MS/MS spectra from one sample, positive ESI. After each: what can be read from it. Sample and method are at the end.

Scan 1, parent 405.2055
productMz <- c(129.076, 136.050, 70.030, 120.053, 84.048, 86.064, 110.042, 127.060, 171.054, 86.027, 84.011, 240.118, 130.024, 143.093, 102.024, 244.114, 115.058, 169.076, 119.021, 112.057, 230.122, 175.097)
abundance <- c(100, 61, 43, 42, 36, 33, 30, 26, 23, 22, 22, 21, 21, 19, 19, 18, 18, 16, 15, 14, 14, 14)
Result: Small ions: 143.093 C5H11N4O+. It comes off at 147 s.

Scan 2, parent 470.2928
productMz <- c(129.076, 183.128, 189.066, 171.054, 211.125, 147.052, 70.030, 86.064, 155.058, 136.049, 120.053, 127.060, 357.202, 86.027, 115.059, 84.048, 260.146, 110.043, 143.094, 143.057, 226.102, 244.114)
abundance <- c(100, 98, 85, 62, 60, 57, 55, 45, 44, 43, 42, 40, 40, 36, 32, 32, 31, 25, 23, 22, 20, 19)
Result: Unknown. It comes off at 151 s.

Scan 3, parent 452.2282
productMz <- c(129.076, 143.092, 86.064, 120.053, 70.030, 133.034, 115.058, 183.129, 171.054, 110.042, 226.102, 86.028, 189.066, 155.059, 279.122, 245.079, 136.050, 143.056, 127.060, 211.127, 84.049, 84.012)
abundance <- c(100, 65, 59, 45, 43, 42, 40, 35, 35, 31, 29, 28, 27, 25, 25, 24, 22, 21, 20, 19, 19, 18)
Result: Small ions: 143.092 C5H11N4O+. It comes off at 152 s.

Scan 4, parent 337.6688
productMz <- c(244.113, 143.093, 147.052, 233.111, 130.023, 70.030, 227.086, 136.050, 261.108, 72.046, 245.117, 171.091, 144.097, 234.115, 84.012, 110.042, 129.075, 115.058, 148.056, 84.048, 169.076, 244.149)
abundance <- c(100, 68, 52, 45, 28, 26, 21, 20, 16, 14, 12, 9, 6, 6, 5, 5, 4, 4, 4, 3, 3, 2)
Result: Small ions: 136.050 C6H6N3O+. It comes off at 154 s.

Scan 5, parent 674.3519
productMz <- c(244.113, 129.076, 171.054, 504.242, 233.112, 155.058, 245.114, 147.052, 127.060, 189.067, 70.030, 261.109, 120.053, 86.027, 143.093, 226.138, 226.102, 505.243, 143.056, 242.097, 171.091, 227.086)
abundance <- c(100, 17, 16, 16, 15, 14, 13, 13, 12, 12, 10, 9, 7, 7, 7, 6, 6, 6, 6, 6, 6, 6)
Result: Small ions: 171.091 C11H11N2+, 143.093 C5H11N4O+. It comes off at 156 s.

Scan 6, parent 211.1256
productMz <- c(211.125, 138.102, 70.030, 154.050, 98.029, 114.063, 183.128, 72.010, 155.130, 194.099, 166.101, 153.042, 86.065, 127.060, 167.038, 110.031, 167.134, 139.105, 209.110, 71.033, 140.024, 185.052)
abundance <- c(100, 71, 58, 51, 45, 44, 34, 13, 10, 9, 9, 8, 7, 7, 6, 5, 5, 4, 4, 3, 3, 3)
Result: Losses from the precursor: NH3 to 194.099. It comes off at 164 s.

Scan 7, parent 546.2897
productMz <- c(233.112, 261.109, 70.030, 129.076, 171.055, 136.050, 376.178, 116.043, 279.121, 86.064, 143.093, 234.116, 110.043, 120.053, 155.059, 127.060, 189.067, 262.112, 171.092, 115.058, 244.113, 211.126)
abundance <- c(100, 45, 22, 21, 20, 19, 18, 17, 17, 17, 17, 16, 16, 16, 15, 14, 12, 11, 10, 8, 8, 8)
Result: Small ions: 171.092 C11H11N2+, 143.093 C5H11N4O+, 136.050 C6H6N3O+. It comes off at 164 s.

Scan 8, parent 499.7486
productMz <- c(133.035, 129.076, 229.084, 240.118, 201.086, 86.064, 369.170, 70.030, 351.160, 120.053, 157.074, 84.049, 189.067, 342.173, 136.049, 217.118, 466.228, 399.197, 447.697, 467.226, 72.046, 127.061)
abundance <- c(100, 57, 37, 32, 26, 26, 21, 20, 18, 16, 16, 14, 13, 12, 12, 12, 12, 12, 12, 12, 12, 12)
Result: No annotation. It comes off at 169 s.

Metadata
Sample origin: Staphylococcus sp.
Acquired on: impact HD
Study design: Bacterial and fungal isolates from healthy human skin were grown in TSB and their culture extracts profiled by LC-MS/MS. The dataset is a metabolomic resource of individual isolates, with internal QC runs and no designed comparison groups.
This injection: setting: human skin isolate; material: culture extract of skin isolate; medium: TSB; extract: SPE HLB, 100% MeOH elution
Study: Human Skin Microbiome Isolates
